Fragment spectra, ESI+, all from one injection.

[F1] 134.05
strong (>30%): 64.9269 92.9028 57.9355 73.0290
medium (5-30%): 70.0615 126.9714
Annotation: Reads as inorganic or metal-containing ion. (p = 0.80). It comes off at 1148 s.

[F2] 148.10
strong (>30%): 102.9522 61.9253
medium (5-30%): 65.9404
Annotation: Reads as inorganic or metal-containing ion. A better scan would help confirm this. (p = 0.78). It comes off at 1148 s.

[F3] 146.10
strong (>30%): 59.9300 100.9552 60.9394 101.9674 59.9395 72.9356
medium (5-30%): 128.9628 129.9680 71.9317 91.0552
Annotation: Reads as inorganic or metal-containing ion. (p = 0.80). It comes off at 1148 s.

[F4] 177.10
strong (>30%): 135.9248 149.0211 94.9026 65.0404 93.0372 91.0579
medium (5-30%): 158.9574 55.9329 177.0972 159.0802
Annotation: Reads as inorganic or metal-containing ion. A better scan would help confirm this. (p = 0.78). It comes off at 1149 s.

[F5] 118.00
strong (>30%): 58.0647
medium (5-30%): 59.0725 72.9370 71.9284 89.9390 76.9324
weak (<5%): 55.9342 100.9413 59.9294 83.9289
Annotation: Reads as inorganic or metal-containing ion. A better scan would help confirm this. (p = 0.78). It comes off at 1149 s.

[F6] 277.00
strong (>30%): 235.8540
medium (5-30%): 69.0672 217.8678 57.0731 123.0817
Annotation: Reads as inorganic or metal-containing ion. (p = 0.80). It comes off at 1149 s.

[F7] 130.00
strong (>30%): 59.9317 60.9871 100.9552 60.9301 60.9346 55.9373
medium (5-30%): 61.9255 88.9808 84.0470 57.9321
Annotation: Reads as inorganic or metal-containing ion. (p = 0.80). It comes off at 1149 s.

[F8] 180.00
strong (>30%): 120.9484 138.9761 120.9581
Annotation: Reads as inorganic or metal-containing ion. A better scan would help confirm this. (p = 0.78). It comes off at 1149 s.

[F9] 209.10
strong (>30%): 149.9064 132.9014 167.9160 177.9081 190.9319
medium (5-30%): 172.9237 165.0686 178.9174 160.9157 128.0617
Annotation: Reads as inorganic or metal-containing ion. (p = 0.80). It comes off at 1149 s.

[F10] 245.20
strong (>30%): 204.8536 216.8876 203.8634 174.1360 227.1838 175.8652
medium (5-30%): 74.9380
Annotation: Reads as inorganic or metal-containing ion. (p = 0.80). It comes off at 1150 s.

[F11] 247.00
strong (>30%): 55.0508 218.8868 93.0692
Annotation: Reads as inorganic or metal-containing ion. A better scan would help confirm this. (p = 0.78). It comes off at 1150 s.

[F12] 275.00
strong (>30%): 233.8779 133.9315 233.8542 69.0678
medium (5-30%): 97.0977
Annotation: Reads as inorganic or metal-containing ion. A better scan would help confirm this. (p = 0.78). It comes off at 1150 s.

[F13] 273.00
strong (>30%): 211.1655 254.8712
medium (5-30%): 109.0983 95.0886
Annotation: Reads as inorganic or metal-containing ion. A better scan would help confirm this. (p = 0.78). It comes off at 1150 s.

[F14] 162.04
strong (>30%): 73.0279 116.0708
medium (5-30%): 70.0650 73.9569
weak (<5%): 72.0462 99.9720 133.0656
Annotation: No annotation. It comes off at 1150 s.

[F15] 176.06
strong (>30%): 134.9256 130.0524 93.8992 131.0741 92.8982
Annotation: Reads as inorganic or metal-containing ion. A better scan would help confirm this. (p = 0.78). It comes off at 1150 s.

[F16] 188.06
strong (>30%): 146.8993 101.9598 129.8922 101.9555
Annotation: Reads as inorganic or metal-containing ion. (p = 0.80). It comes off at 1150 s.

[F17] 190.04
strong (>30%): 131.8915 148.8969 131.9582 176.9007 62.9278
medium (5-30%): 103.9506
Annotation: Reads as inorganic or metal-containing ion. (p = 0.80). It comes off at 1150 s.

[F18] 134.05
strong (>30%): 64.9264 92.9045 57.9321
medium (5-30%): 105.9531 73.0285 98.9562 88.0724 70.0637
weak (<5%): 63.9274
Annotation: Reads as inorganic or metal-containing ion. (p = 0.80). It comes off at 1151 s.

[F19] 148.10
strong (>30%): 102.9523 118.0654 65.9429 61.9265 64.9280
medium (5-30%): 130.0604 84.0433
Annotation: Reads as inorganic or metal-containing ion. A better scan would help confirm this. (p = 0.78). It comes off at 1151 s.

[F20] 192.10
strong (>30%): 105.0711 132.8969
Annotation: Reads as inorganic or metal-containing ion. A better scan would help confirm this. (p = 0.78). It comes off at 1151 s.

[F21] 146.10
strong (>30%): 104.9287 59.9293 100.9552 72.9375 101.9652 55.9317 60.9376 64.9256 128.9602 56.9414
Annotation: Reads as inorganic or metal-containing ion. (p = 0.80). It comes off at 1151 s.

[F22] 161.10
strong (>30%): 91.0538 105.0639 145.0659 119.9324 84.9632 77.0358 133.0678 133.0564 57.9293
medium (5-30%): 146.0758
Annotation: Reads as inorganic or metal-containing ion. A better scan would help confirm this. (p = 0.78). It comes off at 1151 s.

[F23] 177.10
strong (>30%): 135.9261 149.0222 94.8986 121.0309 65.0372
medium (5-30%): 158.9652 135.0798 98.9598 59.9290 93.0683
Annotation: Reads as inorganic or metal-containing ion. A better scan would help confirm this. (p = 0.78). It comes off at 1151 s.

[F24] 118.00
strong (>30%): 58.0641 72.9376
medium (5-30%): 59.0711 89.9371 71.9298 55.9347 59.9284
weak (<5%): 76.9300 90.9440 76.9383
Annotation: Reads as inorganic or metal-containing ion. (p = 0.80). It comes off at 1151 s.

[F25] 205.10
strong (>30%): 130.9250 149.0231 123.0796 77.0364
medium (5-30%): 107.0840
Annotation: Reads as inorganic or metal-containing ion. A better scan would help confirm this. (p = 0.78). It comes off at 1152 s.

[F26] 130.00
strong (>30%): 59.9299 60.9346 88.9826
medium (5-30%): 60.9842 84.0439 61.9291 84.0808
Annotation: Reads as inorganic or metal-containing ion. (p = 0.80). It comes off at 1152 s.

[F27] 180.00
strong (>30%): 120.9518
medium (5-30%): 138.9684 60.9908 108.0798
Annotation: Reads as inorganic or metal-containing ion. (p = 0.80). It comes off at 1152 s.

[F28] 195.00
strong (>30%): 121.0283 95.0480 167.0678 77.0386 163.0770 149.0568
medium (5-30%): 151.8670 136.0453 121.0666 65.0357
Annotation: Unknown. It comes off at 1152 s.

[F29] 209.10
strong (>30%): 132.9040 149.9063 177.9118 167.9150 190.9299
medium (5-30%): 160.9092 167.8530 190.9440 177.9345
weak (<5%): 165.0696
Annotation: Reads as inorganic or metal-containing ion. (p = 0.80). It comes off at 1152 s.

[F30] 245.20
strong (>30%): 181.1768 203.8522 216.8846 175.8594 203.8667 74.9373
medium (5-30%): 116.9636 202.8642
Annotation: Reads as inorganic or metal-containing ion. A better scan would help confirm this. (p = 0.78) The spectrum may be mixed. It comes off at 1152 s.

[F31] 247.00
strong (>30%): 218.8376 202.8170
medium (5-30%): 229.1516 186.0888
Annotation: Reads as inorganic or metal-containing ion. A better scan would help confirm this. (p = 0.78). It comes off at 1152 s.

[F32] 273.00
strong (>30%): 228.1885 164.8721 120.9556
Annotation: Reads as inorganic or metal-containing ion. A better scan would help confirm this. (p = 0.78). It comes off at 1152 s.

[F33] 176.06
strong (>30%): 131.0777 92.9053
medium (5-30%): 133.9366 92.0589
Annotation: Reads as inorganic or metal-containing ion. A better scan would help confirm this. (p = 0.78). It comes off at 1153 s.

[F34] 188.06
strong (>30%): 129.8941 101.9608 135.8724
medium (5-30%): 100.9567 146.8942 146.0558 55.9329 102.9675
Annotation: Reads as inorganic or metal-containing ion. (p = 0.80). It comes off at 1153 s.

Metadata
Organism: Mus musculus
Mass spectrometer: ABI Sciex 5600 TripleTOF
Preparation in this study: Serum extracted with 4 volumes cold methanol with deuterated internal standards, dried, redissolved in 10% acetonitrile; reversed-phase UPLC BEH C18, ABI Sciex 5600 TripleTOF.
Genotype: Ahr heterozygous (Ahr+/-)
Material: serum
Treatment: none (chow diet)
Sample: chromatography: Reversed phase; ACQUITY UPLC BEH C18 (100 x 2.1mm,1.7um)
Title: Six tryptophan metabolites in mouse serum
